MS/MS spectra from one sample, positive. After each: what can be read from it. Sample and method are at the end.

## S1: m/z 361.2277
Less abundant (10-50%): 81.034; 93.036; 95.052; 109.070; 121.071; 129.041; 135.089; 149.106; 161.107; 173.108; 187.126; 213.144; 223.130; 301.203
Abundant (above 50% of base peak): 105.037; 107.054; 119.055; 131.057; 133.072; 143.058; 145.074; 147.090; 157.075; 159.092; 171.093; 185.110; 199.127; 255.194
By mass alone: 161.107 C10H13N2+, 159.092 C10H11N2+, 157.075 C10H9N2+, 81.034 C5H5O+. Possible markers: 159.092 (tryptophan immonium). Formula: undetermined. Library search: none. Retention time: 6.0 min.

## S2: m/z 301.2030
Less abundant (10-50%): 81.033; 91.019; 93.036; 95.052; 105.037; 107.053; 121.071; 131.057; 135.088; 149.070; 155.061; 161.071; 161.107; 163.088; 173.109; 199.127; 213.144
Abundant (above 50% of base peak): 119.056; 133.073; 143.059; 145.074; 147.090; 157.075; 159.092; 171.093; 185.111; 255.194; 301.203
By mass alone: 161.107 C10H13N2+, 159.092 C10H11N2+, 155.061 C10H7N2+, 81.033 C5H5O+. Possible markers: 159.092 (tryptophan immonium). Formula: undetermined. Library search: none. Retention time: 6.0 min.

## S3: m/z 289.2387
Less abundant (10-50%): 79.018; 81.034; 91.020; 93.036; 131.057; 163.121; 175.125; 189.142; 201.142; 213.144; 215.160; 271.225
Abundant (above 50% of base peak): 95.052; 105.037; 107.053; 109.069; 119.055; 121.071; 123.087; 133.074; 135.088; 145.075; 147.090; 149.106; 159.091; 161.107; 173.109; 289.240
By mass alone: 161.107 C10H13N2+, 81.034 C5H5O+, 79.018 C5H3O+. Formula: undetermined. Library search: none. Retention time: 6.0 min.

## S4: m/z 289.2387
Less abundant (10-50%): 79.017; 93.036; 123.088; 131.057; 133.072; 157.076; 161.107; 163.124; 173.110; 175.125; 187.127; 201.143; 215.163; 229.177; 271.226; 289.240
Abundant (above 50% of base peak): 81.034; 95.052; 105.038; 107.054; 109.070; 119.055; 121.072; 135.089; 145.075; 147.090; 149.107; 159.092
By mass alone: 161.107 C10H13N2+, 159.092 C10H11N2+, 149.107 C9H13N2+, 81.034 C5H5O+, 79.017 C5H3O+. Possible markers: 159.092 (tryptophan immonium). Formula: undetermined. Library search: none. Retention time: 6.1 min.

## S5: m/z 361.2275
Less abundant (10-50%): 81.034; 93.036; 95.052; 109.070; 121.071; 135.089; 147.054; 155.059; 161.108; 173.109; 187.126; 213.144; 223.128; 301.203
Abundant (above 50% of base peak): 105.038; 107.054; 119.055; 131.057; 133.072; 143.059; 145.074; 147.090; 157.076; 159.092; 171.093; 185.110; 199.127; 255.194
By mass alone: 159.092 C10H11N2+, 157.076 C10H9N2+, 81.034 C5H5O+. Possible markers: 159.092 (tryptophan immonium). Formula: undetermined. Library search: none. Retention time: 6.0 min.

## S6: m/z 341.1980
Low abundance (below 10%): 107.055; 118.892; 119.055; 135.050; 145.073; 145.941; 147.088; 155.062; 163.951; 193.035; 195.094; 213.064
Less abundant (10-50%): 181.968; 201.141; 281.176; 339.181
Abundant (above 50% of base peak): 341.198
Best ion formula, uncertain: C18H29O6+. Possibly formed in the source. Retention time: 6.1 min.

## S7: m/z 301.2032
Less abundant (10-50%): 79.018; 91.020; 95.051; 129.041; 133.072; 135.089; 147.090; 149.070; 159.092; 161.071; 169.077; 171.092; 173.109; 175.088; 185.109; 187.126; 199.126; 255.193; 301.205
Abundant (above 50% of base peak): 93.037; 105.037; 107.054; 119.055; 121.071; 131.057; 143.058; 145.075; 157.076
By mass alone: 157.076 C10H9N2+, 79.018 C5H3O+. Formula: undetermined. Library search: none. Retention time: 5.9 min.

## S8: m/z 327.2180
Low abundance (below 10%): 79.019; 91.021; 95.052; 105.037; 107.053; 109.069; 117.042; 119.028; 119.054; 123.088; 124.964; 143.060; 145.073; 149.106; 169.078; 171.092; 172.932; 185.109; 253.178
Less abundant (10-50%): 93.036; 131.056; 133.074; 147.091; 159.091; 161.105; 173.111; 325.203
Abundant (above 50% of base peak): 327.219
By mass alone: 171.092 C11H11N2+, 159.091 C10H11N2+, 147.091 C9H11N2+, 143.060 C9H7N2+. Possible markers: 159.091 (tryptophan immonium). Formula: undetermined. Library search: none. Retention time: 6.1 min.

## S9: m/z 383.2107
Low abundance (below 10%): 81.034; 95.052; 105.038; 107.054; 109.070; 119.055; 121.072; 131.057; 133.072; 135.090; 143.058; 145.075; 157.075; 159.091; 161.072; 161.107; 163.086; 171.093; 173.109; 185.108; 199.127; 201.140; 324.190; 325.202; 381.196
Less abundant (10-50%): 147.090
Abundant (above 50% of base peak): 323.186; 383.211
By mass alone: 161.107 C10H13N2+, 159.091 C10H11N2+, 157.075 C10H9N2+, 81.034 C5H5O+. Formula: undetermined. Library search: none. Retention time: 5.9 min.

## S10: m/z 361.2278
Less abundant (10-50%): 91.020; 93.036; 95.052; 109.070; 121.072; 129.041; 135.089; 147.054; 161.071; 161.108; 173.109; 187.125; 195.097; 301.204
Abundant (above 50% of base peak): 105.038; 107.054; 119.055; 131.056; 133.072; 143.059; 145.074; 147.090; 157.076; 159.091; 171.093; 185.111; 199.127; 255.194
By mass alone: 161.108 C10H13N2+, 157.076 C10H9N2+. Formula: undetermined. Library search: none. Retention time: 6.0 min.

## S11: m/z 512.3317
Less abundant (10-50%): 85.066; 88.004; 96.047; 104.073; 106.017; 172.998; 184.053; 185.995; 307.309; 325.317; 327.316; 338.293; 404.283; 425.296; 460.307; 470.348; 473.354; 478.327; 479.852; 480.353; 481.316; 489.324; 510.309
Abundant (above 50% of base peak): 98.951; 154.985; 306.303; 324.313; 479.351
Formula: undetermined. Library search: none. Retention time: 6.2 min.

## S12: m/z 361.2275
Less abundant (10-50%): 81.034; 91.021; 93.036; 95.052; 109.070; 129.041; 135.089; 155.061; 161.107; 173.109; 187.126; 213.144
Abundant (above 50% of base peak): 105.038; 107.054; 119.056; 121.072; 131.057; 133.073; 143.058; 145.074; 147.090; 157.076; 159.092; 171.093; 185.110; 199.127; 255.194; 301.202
By mass alone: 161.107 C10H13N2+, 159.092 C10H11N2+, 157.076 C10H9N2+, 155.061 C10H7N2+, 81.034 C5H5O+. Possible markers: 159.092 (tryptophan immonium). Formula: undetermined. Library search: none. Retention time: 5.9 min.

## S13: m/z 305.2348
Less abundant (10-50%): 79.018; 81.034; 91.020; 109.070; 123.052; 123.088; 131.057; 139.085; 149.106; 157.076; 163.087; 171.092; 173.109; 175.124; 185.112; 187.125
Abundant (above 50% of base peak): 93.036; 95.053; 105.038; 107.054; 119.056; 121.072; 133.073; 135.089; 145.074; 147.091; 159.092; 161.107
By mass alone: 161.107 C10H13N2+, 159.092 C10H11N2+, 147.091 C9H11N2+, 81.034 C5H5O+, 79.018 C5H3O+. Possible markers: 159.092 (tryptophan immonium). Formula: undetermined. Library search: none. Retention time: 6.1 min.

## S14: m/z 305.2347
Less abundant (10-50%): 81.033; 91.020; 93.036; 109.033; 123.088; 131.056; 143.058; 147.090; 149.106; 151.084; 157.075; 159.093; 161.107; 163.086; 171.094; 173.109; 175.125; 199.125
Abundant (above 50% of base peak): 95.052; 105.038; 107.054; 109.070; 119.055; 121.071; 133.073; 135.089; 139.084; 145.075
By mass alone: 161.107 C10H13N2+, 81.033 C5H5O+. Formula: undetermined. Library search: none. Retention time: 6.2 min.

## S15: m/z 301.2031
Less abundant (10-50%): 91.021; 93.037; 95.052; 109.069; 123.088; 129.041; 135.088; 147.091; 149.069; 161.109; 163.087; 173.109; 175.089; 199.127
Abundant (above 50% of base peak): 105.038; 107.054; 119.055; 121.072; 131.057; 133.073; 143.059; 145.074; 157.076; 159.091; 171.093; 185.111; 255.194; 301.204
By mass alone: 157.076 C10H9N2+. Formula: undetermined. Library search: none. Retention time: 6.0 min.

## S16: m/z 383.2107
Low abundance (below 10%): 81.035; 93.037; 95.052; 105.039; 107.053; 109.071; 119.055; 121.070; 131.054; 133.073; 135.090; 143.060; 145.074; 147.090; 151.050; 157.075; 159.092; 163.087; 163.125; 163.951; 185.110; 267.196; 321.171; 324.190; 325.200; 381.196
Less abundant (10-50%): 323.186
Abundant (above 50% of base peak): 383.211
By mass alone: 159.092 C10H11N2+, 143.060 C9H7N2+. Possible markers: 159.092 (tryptophan immonium). Formula: undetermined. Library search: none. Retention time: 5.9 min.

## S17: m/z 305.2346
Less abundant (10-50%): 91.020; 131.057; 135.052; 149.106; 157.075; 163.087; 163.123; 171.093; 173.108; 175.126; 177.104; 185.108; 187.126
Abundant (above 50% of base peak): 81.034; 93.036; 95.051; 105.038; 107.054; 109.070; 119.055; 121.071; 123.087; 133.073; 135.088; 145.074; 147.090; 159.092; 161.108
By mass alone: 163.123 C10H15N2+, 159.092 C10H11N2+, 81.034 C5H5O+. Possible markers: 159.092 (tryptophan immonium). Formula: undetermined. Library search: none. Retention time: 6.1 min.

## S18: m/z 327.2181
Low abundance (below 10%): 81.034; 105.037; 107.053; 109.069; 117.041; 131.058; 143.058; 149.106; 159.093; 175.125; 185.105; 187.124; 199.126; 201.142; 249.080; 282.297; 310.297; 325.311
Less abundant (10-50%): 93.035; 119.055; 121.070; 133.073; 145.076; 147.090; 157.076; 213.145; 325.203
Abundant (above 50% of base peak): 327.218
By mass alone: 157.076 C10H9N2+, 145.076 C9H9N2+, 81.034 C5H5O+. Formula: undetermined. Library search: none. Retention time: 6.1 min.

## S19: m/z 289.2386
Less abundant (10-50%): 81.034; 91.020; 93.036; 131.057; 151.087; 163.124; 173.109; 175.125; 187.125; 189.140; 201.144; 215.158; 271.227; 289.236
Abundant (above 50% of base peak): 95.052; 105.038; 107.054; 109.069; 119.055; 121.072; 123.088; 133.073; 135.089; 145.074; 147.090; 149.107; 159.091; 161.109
Losses from the precursor: H2O to 271.227. By mass alone: 159.091 C10H11N2+, 149.107 C9H13N2+, 81.034 C5H5O+. Possible markers: 159.091 (tryptophan immonium). Formula: undetermined. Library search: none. Retention time: 6.0 min.

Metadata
Source: Sarcophyton glaucum
Mass spectrometer: maXis
Preparation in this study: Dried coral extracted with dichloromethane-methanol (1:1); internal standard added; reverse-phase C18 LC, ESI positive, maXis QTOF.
Latitude and longitude as deposited: 7.21 N, 134.38 E
Extract: dichloromethane-methanol (1:1)
Genotype: clade F
Method: C18 reverse phase, ESI positive, maXis
Material: soft coral tissue, dried
Project: Sarcophyton coral samples from Palau
